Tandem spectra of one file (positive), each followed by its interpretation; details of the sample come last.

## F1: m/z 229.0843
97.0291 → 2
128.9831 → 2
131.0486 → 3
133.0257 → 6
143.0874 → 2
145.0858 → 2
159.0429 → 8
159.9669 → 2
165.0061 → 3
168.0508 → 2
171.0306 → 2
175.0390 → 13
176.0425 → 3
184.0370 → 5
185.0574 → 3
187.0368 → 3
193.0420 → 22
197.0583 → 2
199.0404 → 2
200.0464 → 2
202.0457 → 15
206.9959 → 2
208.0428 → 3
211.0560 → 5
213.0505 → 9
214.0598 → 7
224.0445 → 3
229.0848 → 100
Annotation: Composition C14H13O3+; not identified further. A better scan would help confirm this. RT 57 s.

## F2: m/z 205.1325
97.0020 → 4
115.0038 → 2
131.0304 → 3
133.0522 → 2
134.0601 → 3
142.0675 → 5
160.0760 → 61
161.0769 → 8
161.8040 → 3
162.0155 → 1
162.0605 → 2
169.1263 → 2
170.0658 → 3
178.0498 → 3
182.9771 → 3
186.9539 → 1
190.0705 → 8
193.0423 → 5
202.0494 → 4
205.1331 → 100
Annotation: Ion C12H17N2O+, likely [M+H]+ of C12H16N2O; structure open. (p = 0.76). RT 58 s.
Annotated peaks: m/z 205.1331 precursor | m/z 160.0760 C10H10NO+ | m/z 134.0601 C8H8NO+

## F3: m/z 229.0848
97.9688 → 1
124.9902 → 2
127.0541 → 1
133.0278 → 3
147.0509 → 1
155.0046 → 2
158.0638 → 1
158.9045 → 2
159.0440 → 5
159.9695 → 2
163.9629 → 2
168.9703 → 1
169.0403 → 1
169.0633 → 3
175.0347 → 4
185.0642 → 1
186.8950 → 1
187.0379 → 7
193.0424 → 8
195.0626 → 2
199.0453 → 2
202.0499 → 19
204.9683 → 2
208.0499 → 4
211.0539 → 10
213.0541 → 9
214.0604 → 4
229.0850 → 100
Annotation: Composition C14H13O3+; not identified further. A better scan would help confirm this. RT 58 s.

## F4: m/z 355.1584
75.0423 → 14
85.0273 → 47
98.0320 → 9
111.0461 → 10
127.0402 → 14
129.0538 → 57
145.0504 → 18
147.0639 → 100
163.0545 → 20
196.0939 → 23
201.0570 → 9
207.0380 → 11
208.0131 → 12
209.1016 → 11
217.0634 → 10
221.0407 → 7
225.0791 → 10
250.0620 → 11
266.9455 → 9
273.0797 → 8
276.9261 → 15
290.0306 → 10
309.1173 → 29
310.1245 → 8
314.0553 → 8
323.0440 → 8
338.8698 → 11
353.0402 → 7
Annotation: Ion C14H27O10+, likely [M+H]+ of C14H26O10; structure open. A better scan would help confirm this. (p = 0.73). RT 63 s.
Annotated peaks: m/z 309.1173 C12H21O9+ | m/z 273.0797 C8H17O10+ | m/z 209.1016 C8H17O6+ | m/z 163.0545 C13H7+ | m/z 147.0639 C6H11O4+ | m/z 129.0538 C6H9O3+ | m/z 85.0273 C4H5O2+ | m/z 75.0423 C3H7O2+
Possible structures for C14H26O10 [M+H]+ (probability): Ethyl rutinoside, CCOC1OC(COC2OC(C)C(O)C(O)C2O)C(O)C(O)C1O 0.27 | CCOC1OC(CO)C(O)CC1OC1OC(CO)C(O)C(O)C1O 0.03 | other 0.70

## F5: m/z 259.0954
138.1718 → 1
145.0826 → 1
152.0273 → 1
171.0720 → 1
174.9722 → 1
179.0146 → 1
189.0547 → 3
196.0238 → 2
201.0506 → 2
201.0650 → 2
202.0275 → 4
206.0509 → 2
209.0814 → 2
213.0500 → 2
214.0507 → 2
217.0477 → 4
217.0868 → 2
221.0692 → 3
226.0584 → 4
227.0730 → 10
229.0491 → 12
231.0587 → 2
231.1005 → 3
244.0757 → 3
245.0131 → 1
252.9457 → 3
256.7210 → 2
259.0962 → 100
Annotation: Tentative composition C15H15O4+. RT 66 s.

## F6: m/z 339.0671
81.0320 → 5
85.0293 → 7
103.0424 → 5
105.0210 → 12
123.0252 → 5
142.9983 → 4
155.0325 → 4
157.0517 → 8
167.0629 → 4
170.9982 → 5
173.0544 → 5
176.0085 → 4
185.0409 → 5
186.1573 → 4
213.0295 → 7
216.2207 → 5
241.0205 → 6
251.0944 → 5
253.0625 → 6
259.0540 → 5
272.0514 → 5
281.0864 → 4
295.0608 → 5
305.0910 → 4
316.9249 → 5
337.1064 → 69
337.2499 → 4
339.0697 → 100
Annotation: Tentative composition C13H16NaO9+. Another ion of the same compound would help confirm this. RT 66 s.

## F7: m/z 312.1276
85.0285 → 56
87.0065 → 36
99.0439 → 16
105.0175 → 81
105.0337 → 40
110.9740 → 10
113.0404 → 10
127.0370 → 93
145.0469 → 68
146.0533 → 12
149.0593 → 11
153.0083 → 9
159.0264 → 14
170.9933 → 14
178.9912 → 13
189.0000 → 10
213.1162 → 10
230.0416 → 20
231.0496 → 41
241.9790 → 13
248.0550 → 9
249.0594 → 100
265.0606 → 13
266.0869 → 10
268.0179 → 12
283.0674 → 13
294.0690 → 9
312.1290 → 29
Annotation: Ion C11H22NO9+, likely [M+NH4]+ of C11H18O9; structure open. A better scan would help confirm this. (p = 0.77). RT 72 s.
Annotated peaks: m/z 312.1290 precursor | m/z 266.0869 C9H16NO8+ | m/z 249.0594 C9H13O8+ | m/z 231.0496 C9H11O7+ | m/z 159.0264 C6H7O5+ | m/z 149.0593 C9H9O2+ | m/z 127.0370 C6H7O3+ | m/z 105.0337 C7H5O+ | m/z 105.0175 C3H5O4+ | m/z 99.0439 C5H7O2+ | m/z 87.0065 C3H3O3+ | m/z 85.0285 C4H5O2+
Possible structures for C11H18O9 [M+NH4]+ (probability): CCOC1OC(COC(=O)CC(=O)O)C(O)C(O)C1O (in silico) 0.14 | other 0.86

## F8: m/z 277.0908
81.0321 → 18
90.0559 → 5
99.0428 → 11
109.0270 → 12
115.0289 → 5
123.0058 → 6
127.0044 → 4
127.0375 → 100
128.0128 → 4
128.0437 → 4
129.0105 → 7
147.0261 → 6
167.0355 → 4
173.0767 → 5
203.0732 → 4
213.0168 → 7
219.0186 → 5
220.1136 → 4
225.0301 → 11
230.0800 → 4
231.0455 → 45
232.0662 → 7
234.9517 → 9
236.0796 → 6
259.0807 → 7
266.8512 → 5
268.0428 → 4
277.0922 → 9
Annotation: Composition C11H17O8+; not identified further. A better scan would help confirm this. (p = 0.96). RT 72 s.
Annotated peaks: m/z 277.0922 precursor | m/z 259.0807 C11H15O7+ | m/z 127.0375 C6H7O3+ | m/z 109.0270 C6H5O2+ | m/z 99.0428 C5H7O2+ | m/z 81.0321 C5H5O+

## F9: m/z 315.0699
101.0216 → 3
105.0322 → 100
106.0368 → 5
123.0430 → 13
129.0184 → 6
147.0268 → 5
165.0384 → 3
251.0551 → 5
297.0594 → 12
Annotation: [M+H]+ of C13H14O9; best candidate, uncertain: 2-benzoyloxy-3,4,5-trihydroxyhexanedioic acid, O=C(OC(C(=O)O)C(O)C(O)C(O)C(=O)O)c1ccccc1. (p = 0.65). RT 75 s.
Annotated peaks: m/z 297.0594 C13H13O8+ | m/z 251.0551 C12H11O6+ | m/z 147.0268 C5H7O5+ | m/z 129.0184 C5H5O4+ | m/z 123.0430 C7H7O2+ | m/z 105.0322 C7H5O+
Possible structures for C13H14O9 [M+H]+ (probability): 2-benzoyloxy-3,4,5-trihydroxyhexanedioic acid, O=C(OC(C(=O)O)C(O)C(O)C(O)C(=O)O)c1ccccc1 0.65 | other 0.35

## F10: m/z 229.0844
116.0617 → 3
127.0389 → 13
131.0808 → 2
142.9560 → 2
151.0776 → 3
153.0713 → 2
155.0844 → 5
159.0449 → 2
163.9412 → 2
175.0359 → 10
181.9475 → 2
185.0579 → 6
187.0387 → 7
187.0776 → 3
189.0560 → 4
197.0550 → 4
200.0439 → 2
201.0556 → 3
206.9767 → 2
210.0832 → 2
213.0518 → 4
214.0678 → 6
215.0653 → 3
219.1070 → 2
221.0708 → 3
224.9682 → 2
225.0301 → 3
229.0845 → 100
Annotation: Composition C14H13O3+; not identified further. A better scan would help confirm this. RT 75 s.

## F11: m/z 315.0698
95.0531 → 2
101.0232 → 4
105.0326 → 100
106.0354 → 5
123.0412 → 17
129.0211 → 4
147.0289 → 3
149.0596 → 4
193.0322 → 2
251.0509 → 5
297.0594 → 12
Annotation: [M+H]+ of C13H14O9; best candidate, uncertain: 2-benzoyloxy-3,4,5-trihydroxyhexanedioic acid, O=C(OC(C(=O)O)C(O)C(O)C(O)C(=O)O)c1ccccc1. (p = 0.64). RT 76 s.
Annotated peaks: m/z 297.0594 C13H13O8+ | m/z 105.0326 C7H5O+ | m/z 101.0232 C4H5O3+
Possible structures for C13H14O9 [M+H]+ (probability): 2-benzoyloxy-3,4,5-trihydroxyhexanedioic acid, O=C(OC(C(=O)O)C(O)C(O)C(O)C(=O)O)c1ccccc1 0.64 | other 0.36

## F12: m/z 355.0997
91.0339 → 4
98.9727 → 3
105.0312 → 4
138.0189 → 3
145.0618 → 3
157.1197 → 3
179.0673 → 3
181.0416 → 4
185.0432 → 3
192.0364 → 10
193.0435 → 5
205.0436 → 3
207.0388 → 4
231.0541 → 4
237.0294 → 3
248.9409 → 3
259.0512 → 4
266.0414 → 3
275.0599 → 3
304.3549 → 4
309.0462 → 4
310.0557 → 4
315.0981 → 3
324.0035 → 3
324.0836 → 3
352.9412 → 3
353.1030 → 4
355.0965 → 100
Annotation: Tentative composition C14H20NaO9+. Another ion of the same compound would help confirm this. RT 79 s.

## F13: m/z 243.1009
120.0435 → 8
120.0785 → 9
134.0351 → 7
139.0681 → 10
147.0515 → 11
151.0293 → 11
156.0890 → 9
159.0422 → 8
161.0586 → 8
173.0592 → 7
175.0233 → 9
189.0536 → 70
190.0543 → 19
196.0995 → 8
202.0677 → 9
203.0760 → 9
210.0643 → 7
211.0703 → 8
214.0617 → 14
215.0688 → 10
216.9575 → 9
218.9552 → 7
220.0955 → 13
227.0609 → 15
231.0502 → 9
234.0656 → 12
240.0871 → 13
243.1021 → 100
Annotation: Tentative composition C15H15O3+. RT 82 s.

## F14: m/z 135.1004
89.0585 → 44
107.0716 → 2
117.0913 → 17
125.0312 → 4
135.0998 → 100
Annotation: Likely 2-(2-Ethoxyethoxy)ethanol, CCOCCOCCO (C6H14O3, [M+H]+). (p = 0.80). RT 85 s.
Annotated peaks: m/z 135.0998 precursor | m/z 117.0913 C6H13O2+ | m/z 89.0585 C4H9O2+
Possible structures for C6H14O3 [M+H]+ (probability): 2-(2-Ethoxyethoxy)ethanol, CCOCCOCCO 0.80 | other 0.20

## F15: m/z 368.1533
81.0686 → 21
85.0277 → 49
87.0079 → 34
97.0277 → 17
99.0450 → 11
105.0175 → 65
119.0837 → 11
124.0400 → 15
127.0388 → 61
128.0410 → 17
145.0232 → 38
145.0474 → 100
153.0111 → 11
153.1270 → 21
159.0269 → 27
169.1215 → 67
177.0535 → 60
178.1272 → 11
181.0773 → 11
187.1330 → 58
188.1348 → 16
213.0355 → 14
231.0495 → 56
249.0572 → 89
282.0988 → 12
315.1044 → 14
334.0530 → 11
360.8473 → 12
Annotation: Low-mass fragments fit 105.0175 C3H5O4+, 87.0079 C3H3O3+, 85.0277 C4H5O2+. Formula: undetermined. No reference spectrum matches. RT 89 s.

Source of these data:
Sample origin: Citrus sinensis
Instrument: maXis 4G
Preparation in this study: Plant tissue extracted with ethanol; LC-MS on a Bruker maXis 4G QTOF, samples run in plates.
Sample: material: Roots; genotype: rootstock: Swingle; hlb disease rating: 3; strain: Valencia
Study: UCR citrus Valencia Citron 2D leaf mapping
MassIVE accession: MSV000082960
